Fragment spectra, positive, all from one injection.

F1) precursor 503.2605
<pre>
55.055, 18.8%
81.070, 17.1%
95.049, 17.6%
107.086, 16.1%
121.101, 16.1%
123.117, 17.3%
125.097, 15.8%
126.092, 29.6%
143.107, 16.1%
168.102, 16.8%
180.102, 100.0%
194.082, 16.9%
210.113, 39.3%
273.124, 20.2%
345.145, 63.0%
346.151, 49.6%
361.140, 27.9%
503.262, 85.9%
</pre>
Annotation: By mass alone: 168.102 C9H14NO2+, 143.107 C8H15O2+, 126.092 C7H12NO+, 125.097 C8H13O+, 123.117 C9H15+, 121.101 C9H13+, 107.086 C8H11+, 95.049 C6H7O+, 81.070 C6H9+, 55.055 C4H7+. Retention time: 3.5 min.

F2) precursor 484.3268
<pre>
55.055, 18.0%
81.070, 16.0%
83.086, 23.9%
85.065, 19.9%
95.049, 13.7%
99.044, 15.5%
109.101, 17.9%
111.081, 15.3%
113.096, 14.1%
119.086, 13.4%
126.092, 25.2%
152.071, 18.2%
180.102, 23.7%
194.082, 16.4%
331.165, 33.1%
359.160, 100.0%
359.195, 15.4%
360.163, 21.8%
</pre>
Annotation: Best ion formula, uncertain: C26H46NO7+. Retention time: 3.6 min.
Annotated peaks: 359.195 C17H29NO7+•; 194.082 C10H12NO3+; 180.102 C10H14NO2+; 152.071 C8H10NO2+; 126.092 C7H12NO+; 119.086 C9H11+; 113.096 C7H13O+; 111.081 C7H11O+; 109.101 C8H13+; 99.044 C5H7O2+; 95.049 C6H7O+; 85.065 C5H9O+; 83.086 C6H11+; 81.070 C6H9+; 55.055 C4H7+

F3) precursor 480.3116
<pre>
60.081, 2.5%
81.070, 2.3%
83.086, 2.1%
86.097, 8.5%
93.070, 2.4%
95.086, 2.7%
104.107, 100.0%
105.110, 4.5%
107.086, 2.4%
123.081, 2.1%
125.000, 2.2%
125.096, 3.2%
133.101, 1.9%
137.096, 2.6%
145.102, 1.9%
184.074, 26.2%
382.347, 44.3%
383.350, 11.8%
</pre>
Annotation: By mass alone: 104.107 C5H14NO+, 86.097 C5H12N+. Commonly read as 104.107 (choline), though other structures fit. Retention time: 3.7 min.

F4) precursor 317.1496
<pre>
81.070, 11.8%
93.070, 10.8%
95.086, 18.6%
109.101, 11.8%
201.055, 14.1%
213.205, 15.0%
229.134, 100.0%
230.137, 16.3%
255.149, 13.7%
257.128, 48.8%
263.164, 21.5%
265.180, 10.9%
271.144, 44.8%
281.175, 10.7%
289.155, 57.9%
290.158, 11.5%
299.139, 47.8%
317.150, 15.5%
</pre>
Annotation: Likely formula C17H20N2O4 ([M+H]+, ion C17H21N2O4+). A better scan would help confirm this. Retention time: 3.8 min.
Annotated peaks: 317.150 C17H21N2O4+ precursor; 299.139 C17H19N2O3+ (H2O lost); 289.155 C16H21N2O3+ (CO lost); 271.144 C16H19N2O2+ (CH2O2 lost); 257.128 C15H17N2O2+ (C2H4O2 lost); 255.149 C16H19N2O+ (CH2O3 lost); 229.134 C14H17N2O+ (C3H4O3 lost); 201.055 C12H9O3+; 109.101 C8H13+; 95.086 C7H11+; 93.070 C7H9+; 81.070 C6H9+

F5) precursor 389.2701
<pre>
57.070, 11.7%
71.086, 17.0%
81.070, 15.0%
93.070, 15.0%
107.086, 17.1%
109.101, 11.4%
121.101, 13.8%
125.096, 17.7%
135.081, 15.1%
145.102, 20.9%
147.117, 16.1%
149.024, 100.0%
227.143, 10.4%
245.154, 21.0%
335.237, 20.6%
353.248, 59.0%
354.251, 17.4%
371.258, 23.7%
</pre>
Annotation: Tentatively 3-alpha-7-beta-12-keto, CC(CCC(=O)O)C1CCC2C3C(O)CC4CC(O)CCC4(C)C3CC(=O)C12C or a related isomer (C24H38O5, [M+H-H2O]+). Retention time: 4.2 min.
Annotated peaks: 371.258 C24H35O3+ (H2O lost); 353.248 C24H33O2+ (2 H2O lost); 335.237 C24H31O+ (3 H2O lost); 245.154 C16H21O2+; 227.143 C16H19O+; 149.024 C8H5O3+; 147.117 C11H15+; 145.102 C11H13+; 135.081 C9H11O+; 125.096 C8H13O+; 121.101 C9H13+; 109.101 C8H13+; 107.086 C8H11+; 93.070 C7H9+; 81.070 C6H9+; 71.086 C5H11+; 57.070 C4H9+
Candidates, with the chance of each: 12% 9(11),(5beta)-Cholenic acid-3alpha-ol-12-one, CC(CCC(=O)O)C1CCC2C3CCC4CC(O)CCC4(C)C3=CC(=O)C12C as [M+H]+; 8% 3-alpha-7-beta-12-keto, CC(CCC(=O)O)C1CCC2C3C(O)CC4CC(O)CCC4(C)C3CC(=O)C12C as [M+H-H2O]+; 4% 3alpha-Hydroxy-15-oxo-5beta-chol-8-en-24-oic Acid, CC(CCC(=O)O)C1CC(=O)C2C3=C(CCC21C)C1(C)CCC(O)CC1CC3 as [M+H]+; 76% something else

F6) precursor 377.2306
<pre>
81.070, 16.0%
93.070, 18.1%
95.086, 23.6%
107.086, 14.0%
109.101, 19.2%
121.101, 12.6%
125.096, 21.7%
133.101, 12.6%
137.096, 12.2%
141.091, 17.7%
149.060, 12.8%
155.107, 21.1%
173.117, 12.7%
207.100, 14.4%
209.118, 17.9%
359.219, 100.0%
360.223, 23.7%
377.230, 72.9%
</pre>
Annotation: By mass alone: 173.117 C9H17O3+, 155.107 C9H15O2+, 141.091 C8H13O2+, 137.096 C9H13O+, 133.101 C10H13+, 125.096 C8H13O+, 121.101 C9H13+, 109.101 C8H13+, 107.086 C8H11+, 95.086 C7H11+, 93.070 C7H9+, 81.070 C6H9+. Tentative formulas, best first: C20H34NaO5+ 0.30. Retention time: 4.3 min.

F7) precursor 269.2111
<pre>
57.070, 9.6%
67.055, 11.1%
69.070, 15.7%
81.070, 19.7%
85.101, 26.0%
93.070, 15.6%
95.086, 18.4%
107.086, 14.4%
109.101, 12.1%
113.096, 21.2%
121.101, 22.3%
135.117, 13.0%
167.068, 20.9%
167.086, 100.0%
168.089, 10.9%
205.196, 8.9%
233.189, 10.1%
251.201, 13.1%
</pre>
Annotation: Composition C16H29O3+; not identified further. Retention time: 4.4 min.
Annotated peaks: 251.201 C16H27O2+ (H2O lost); 233.189 C16H25O+ (2 H2O lost); 205.196 C15H25+ (CH2O2 + H2O lost); 135.117 C10H15+; 121.101 C9H13+; 113.096 C7H13O+; 109.101 C8H13+; 107.086 C8H11+; 95.086 C7H11+; 93.070 C7H9+; 85.101 C6H13+; 81.070 C6H9+; 69.070 C5H9+; 67.055 C5H7+; 57.070 C4H9+

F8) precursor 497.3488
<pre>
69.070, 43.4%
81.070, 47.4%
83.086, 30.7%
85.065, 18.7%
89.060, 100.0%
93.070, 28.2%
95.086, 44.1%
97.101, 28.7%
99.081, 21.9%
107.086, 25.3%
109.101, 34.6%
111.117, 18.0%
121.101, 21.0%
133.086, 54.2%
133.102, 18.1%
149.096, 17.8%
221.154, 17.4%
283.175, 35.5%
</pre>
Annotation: By mass alone: 149.096 C10H13O+, 133.102 C10H13+, 133.086 C6H13O3+, 121.101 C9H13+, 111.117 C8H15+, 109.101 C8H13+, 107.086 C8H11+, 99.081 C6H11O+, 97.101 C7H13+, 95.086 C7H11+, 93.070 C7H9+, 89.060 C4H9O2+, 85.065 C5H9O+, 83.086 C6H11+, 81.070 C6H9+, 69.070 C5H9+. Commonly read as 133.086 (polyethylene glycol unit), 89.060 (polyethylene glycol unit), though other structures fit. Tentative formulas, best first: C28H49O7+ 0.37. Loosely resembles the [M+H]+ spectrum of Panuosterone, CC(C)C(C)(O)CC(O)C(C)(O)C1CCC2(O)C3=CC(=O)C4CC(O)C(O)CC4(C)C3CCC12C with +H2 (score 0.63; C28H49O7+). Retention time: 4.6 min.

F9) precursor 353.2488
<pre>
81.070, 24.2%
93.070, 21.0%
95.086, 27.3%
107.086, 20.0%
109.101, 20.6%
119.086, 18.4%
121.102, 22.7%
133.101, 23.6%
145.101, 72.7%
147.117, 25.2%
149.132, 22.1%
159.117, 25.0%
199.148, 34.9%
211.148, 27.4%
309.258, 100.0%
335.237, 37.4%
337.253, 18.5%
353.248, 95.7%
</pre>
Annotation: Best ion formula, uncertain: C24H33O2+. A better scan would help confirm this. Retention time: 4.8 min.
Annotated peaks: 353.248 C24H33O2+ precursor; 335.237 C24H31O+ (H2O lost); 309.258 C23H33+ (CO2 lost); 211.148 C16H19+; 199.148 C15H19+; 159.117 C12H15+; 149.132 C11H17+; 147.117 C11H15+; 145.101 C11H13+; 133.101 C10H13+; 121.102 C9H13+; 119.086 C9H11+; 109.101 C8H13+; 107.086 C8H11+; 95.086 C7H11+; 93.070 C7H9+; 81.070 C6H9+

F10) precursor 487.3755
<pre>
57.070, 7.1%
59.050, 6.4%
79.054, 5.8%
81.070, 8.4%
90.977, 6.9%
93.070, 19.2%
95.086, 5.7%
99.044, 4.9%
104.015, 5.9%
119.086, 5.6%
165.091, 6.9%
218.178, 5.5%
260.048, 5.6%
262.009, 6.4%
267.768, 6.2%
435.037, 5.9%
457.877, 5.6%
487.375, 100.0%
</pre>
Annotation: By mass alone: 119.086 C9H11+, 99.044 C5H7O2+, 95.086 C7H11+, 93.070 C7H9+, 81.070 C6H9+, 79.054 C6H7+, 59.050 C3H7O+, 57.070 C4H9+. Tentative formulas, best first: C26H51N2O6+ 0.09. Retention time: 5.2 min.

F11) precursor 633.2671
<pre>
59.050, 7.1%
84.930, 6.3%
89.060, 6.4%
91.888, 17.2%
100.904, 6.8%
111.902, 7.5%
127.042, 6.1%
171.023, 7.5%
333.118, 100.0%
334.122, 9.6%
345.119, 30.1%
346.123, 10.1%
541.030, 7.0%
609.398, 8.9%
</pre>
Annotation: By mass alone: 89.060 C4H9O2+, 59.050 C3H7O+. Retention time: 7.5 min.

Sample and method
Source: Homo sapiens
MS platform: Q Exactive
Study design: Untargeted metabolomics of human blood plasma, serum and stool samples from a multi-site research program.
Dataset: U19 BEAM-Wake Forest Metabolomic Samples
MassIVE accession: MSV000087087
